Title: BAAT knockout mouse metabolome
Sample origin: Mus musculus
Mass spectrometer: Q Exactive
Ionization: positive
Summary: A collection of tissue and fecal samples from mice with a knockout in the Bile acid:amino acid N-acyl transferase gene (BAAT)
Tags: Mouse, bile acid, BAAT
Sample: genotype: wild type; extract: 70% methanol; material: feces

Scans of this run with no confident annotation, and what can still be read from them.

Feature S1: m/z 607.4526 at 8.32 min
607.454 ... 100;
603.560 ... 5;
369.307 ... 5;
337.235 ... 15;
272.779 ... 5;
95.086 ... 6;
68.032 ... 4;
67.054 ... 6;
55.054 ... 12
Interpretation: Tentative composition C34H64NaO7+.
Peak assignments: 607.454 = precursor; 337.235 = C18H34NaO4+; 95.086 = C7H11+; 67.054 = C5H7+; 55.054 = C4H7+

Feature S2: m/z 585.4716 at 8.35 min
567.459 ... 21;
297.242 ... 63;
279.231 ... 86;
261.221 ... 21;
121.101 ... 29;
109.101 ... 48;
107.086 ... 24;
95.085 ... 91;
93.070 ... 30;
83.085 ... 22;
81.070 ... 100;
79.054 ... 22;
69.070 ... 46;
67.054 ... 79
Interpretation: Tentative composition C34H65O7+.
Peak assignments: 567.459 = C34H63O6+ (loss of H2O); 297.242 = C18H33O3+; 279.231 = C18H31O2+; 261.221 = C18H29O+; 121.101 = C9H13+; 109.101 = C8H13+; 107.086 = C8H11+; 95.085 = C7H11+; 93.070 = C7H9+; 83.085 = C6H11+; 81.070 = C6H9+; 79.054 = C6H7+; 69.070 = C5H9+; 67.054 = C5H7+

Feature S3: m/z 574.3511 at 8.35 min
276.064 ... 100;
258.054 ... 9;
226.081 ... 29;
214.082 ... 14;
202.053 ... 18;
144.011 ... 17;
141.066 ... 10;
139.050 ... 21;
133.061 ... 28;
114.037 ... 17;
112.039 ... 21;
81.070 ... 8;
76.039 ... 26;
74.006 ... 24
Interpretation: Fragments with one fitting formula: 141.066 C6H9N2O2+, 139.050 C6H7N2O2+, 112.039 C5H6NO2+, 81.070 C6H9+, 76.039 C2H6NO2+. Formula: undetermined. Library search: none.

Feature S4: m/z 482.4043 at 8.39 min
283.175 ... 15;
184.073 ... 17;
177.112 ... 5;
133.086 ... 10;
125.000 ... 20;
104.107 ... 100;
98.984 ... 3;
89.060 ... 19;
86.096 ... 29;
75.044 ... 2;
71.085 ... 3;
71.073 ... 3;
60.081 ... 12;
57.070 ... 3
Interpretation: Tentative composition C25H56NO7+. (p = 0.75).
Peak assignments: 283.175 = C12H27O7+

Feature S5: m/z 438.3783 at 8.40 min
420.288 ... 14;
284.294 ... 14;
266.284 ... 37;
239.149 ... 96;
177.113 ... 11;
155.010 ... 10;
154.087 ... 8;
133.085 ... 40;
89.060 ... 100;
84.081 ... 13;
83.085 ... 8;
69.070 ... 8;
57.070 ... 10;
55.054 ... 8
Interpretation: C23H52NO6+; most likely C23H48O6 as [M+NH4]+. No structure assigned. Likely class: Organooxygen compounds. (p = 0.84).
Peak assignments: 239.149 = C10H23O6+; 154.087 = C8H12NO2+; 83.085 = C6H11+; 69.070 = C5H9+; 57.070 = C4H9+; 55.054 = C4H7+
Chance of each structure for C23H48O6 [M+NH4]+: CCCCCCCCCCCC(C)OCCOCCOCCOCCOCCO (in silico): 0.12; 2-[2-[2-[2-(2-tridecoxyethoxy)ethoxy]ethoxy]ethoxy]ethanol, CCCCCCCCCCCCCOCCOCCOCCOCCOCCO: 0.11; other: 0.77

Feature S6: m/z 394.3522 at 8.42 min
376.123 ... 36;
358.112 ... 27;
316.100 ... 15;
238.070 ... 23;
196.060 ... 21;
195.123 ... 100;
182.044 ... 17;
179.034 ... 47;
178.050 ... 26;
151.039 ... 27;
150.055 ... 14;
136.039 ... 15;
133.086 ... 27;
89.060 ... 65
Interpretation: Tentative composition C21H48NO5+.

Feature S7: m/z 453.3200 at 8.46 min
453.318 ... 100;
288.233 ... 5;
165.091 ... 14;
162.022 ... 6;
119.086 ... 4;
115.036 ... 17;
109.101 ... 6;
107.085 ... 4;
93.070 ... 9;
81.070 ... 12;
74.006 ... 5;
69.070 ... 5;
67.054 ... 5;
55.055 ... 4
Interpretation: Tentative composition C26H45O6+. This scan alone may not settle the call. (p = 0.74).
Peak assignments: 453.318 = precursor; 165.091 = C10H13O2+; 119.086 = C9H11+; 109.101 = C8H13+; 107.085 = C8H11+; 93.070 = C7H9+; 81.070 = C6H9+; 69.070 = C5H9+; 67.054 = C5H7+; 55.055 = C4H7+

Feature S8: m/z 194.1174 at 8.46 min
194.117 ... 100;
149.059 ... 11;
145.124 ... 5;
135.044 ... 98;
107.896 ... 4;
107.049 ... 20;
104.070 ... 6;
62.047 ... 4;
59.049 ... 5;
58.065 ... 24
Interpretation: Tentatively (4-carboxyphenyl)methyl-trimethylazanium, C[N+](C)(C)Cc1ccc(C(=O)O)cc1 (C11H16NO2, [M]+). (p = 0.56).
Peak assignments: 194.117 = precursor; 149.059 = C9H9O2+ (loss of C2H7N); 135.044 = C8H7O2+ (loss of C3H9N); 107.049 = C7H7O+ (loss of C4H9NO); 104.070 = C4H10NO2+ (loss of C7H6); 59.049 = C3H7O+; 58.065 = C3H8N+
Chance of each structure for C11H16NO2 [M]+: (4-carboxyphenyl)methyl-trimethylazanium, C[N+](C)(C)Cc1ccc(C(=O)O)cc1: 0.56; (3-carboxyphenyl)methyl-trimethylazanium, C[N+](C)(C)Cc1cccc(C(=O)O)c1: 0.06; other: 0.38
